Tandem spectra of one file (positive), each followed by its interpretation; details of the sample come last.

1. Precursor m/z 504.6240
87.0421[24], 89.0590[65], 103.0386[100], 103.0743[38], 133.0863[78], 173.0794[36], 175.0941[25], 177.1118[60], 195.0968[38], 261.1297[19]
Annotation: By mass alone: 133.0863 C6H13O3+, 103.0386 C4H7O3+, 89.0590 C4H9O2+. Commonly read as 133.0863 (polyethylene glycol unit), 89.0590 (polyethylene glycol unit), though other structures fit. No confident formula. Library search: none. tR 237 s.

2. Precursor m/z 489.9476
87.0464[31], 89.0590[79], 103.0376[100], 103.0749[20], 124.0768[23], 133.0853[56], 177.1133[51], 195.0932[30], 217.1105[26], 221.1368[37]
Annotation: By mass alone: 89.0590 C4H9O2+. Commonly read as 89.0590 (polyethylene glycol unit), though other structures fit. No confident formula. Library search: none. tR 236 s.

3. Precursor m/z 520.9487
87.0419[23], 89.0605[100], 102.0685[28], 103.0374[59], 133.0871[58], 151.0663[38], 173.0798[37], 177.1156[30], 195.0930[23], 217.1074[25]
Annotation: By mass alone: 89.0605 C4H9O2+. Commonly read as 89.0605 (polyethylene glycol unit), though other structures fit. No confident formula. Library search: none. tR 238 s.

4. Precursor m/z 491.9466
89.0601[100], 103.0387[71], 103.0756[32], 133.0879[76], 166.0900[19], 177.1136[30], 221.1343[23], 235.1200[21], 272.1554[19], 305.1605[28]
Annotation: By mass alone: 103.0756 C5H11O2+, 103.0387 C4H7O3+, 89.0601 C4H9O2+. Commonly read as 89.0601 (polyethylene glycol unit), though other structures fit. No confident formula. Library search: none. tR 236 s.

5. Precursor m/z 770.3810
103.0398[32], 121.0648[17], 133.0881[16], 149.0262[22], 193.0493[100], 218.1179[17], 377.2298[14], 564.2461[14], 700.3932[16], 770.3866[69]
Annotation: By mass alone: 121.0648 C8H9O+, 103.0398 C4H7O3+. No confident formula. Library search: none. tR 235 s.

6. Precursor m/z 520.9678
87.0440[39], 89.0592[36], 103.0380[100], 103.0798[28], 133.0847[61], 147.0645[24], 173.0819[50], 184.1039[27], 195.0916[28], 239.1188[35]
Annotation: By mass alone: 103.0380 C4H7O3+, 89.0592 C4H9O2+, 87.0440 C4H7O2+. Commonly read as 89.0592 (polyethylene glycol unit), though other structures fit. No confident formula. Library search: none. tR 239 s.

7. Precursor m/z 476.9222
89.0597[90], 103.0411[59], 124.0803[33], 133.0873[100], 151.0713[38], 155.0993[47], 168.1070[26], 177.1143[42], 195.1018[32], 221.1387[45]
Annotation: By mass alone: 89.0597 C4H9O2+. Commonly read as 89.0597 (polyethylene glycol unit), though other structures fit. No confident formula. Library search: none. tR 234 s.

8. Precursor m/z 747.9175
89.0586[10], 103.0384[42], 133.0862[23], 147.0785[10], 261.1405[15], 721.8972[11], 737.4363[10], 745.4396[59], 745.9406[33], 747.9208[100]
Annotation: By mass alone: 133.0862 C6H13O3+, 103.0384 C4H7O3+, 89.0586 C4H9O2+. Commonly read as 133.0862 (polyethylene glycol unit), 89.0586 (polyethylene glycol unit), though other structures fit. No confident formula. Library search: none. tR 236 s.

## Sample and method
Species: Homo sapiens
Acquired on: maXis impact HD
Sample: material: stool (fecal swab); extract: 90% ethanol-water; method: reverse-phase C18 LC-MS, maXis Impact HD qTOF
Project: American Gut Phase 1 - Metabolomics
MassIVE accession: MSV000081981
